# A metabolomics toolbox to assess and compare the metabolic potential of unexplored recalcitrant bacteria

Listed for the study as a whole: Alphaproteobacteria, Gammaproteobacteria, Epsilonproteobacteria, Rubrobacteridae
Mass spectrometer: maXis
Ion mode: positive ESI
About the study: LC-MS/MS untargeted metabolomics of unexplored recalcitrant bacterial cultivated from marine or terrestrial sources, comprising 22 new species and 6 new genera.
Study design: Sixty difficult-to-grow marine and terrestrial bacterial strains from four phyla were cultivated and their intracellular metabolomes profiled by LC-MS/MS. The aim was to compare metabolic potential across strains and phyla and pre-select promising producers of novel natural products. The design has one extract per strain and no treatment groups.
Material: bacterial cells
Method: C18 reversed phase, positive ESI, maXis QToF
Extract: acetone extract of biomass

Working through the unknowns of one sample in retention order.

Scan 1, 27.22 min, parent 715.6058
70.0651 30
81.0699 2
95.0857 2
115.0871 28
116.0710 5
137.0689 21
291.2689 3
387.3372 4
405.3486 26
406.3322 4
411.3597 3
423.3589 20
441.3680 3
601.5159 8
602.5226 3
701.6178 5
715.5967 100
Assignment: Low-mass fragments fit 116.0710 C5H10NO2+, 115.0871 C5H11N2O+, 95.0857 C7H11+, 81.0699 C6H9+, 70.0651 C4H8N+. Commonly read as 70.0651 (proline immonium), though other structures fit.

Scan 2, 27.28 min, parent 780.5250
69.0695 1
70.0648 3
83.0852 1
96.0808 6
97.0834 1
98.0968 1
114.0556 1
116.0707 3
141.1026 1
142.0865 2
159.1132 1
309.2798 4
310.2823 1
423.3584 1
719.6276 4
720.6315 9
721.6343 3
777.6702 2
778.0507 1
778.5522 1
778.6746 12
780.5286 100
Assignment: Low-mass fragments fit 116.0707 C5H10NO2+, 98.0968 C6H12N+, 96.0808 C6H10N+, 83.0852 C6H11+, 70.0648 C4H8N+, 69.0695 C5H9+. Commonly read as 70.0648 (proline immonium), though other structures fit.

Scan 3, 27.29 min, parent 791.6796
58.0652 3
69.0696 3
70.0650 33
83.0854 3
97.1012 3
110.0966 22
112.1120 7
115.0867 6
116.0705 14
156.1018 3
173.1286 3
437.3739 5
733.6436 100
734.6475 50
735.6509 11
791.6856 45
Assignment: Low-mass fragments fit 116.0705 C5H10NO2+, 115.0867 C5H11N2O+, 112.1120 C7H14N+, 110.0966 C7H12N+, 70.0650 C4H8N+. Commonly read as 70.0650 (proline immonium), though other structures fit.

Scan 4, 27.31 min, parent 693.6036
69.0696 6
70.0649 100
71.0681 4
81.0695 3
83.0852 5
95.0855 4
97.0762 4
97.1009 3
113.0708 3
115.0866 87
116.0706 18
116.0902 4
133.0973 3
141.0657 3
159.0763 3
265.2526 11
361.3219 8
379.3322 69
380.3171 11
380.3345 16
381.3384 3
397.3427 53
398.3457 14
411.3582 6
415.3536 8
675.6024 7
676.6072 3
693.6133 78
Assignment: Low-mass fragments fit 116.0706 C5H10NO2+, 115.0866 C5H11N2O+, 83.0852 C6H11+, 70.0649 C4H8N+, 69.0696 C5H9+. Commonly read as 70.0649 (proline immonium), though other structures fit.

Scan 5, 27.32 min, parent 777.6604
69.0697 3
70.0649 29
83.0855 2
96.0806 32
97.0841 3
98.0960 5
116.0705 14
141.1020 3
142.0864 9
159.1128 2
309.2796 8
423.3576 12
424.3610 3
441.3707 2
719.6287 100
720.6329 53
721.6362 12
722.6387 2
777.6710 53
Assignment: Low-mass fragments fit 116.0705 C5H10NO2+, 98.0960 C6H12N+, 96.0806 C6H10N+, 70.0649 C4H8N+. Commonly read as 70.0649 (proline immonium), though other structures fit.

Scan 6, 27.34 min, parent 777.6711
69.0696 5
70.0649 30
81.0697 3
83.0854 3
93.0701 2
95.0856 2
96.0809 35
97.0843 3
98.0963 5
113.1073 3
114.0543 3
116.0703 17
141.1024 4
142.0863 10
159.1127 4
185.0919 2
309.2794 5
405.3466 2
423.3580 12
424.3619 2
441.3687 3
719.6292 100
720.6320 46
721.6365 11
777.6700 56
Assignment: Low-mass fragments fit 116.0703 C5H10NO2+, 98.0963 C6H12N+, 96.0809 C6H10N+, 70.0649 C4H8N+. Commonly read as 70.0649 (proline immonium), though other structures fit.

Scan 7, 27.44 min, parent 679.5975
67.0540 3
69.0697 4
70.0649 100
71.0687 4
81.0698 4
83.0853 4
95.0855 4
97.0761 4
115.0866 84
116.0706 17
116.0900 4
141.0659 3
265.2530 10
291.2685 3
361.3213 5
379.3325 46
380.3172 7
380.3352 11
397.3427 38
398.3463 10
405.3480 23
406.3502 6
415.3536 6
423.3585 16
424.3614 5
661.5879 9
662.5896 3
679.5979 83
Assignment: Low-mass fragments fit 116.0706 C5H10NO2+, 115.0866 C5H11N2O+, 70.0649 C4H8N+. Commonly read as 70.0649 (proline immonium), though other structures fit. Candidate ion formulas, none certain: C41H79N2O5+ (score 0.44, explains 83%).

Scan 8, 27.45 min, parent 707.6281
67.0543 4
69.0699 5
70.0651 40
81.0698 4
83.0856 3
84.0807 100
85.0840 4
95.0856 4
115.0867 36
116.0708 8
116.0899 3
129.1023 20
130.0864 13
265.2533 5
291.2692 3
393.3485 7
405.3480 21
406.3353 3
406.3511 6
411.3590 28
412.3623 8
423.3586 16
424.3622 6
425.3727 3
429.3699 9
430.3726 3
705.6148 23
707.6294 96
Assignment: Ion C43H83N2O5+, likely [M+H]+ of C43H82N2O5; structure open. Likely class: Carboxylic acids and derivatives. Estimated probability 0.86.
Peak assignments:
67.0543 C5H7+
69.0699 C5H9+
70.0651 C4H8N+
84.0807 C5H10N+
115.0867 C5H11N2O+
116.0708 C5H10NO2+
129.1023 C6H13N2O+
130.0864 C6H12NO2+
265.2533 C18H33O+
393.3485 C24H45N2O2+
405.3480 C25H45N2O2+
411.3590 C24H47N2O3+
423.3586 C25H47N2O3+
429.3699 C24H49N2O4+
707.6294 C43H83N2O5+ (precursor)
Ranked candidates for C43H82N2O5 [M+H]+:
CCCCCCCCCC=CCCCCCCCC(=O)OC(CCCCCCCCCC)CCCCCCCC(=O)NC(CCCN)C(=O)O 26%
CCCCCCCCC=CC(CCCCCCCCC(=O)NC(CCCN)C(=O)O)OC(=O)CCCCCCCCCCCCCCCCC 12%
CCCCCCCCCCC=CCCCCCC(CCCCCCCC(=O)NC(CCCN)C(=O)O)OC(=O)CCCCCCCCCCC 5%
CCCCCCCCC=CCCCCCCCC(=O)OC(CCCCCCCCCCC)CCCCCCCC(=O)NC(CCCN)C(=O)O 4%
CCCCCCCCC=CCCCC(CCCCCCCC(=O)NC(CCCN)C(=O)O)OC(=O)CCCCCCCCCCCCCCC 4%
not listed 49%
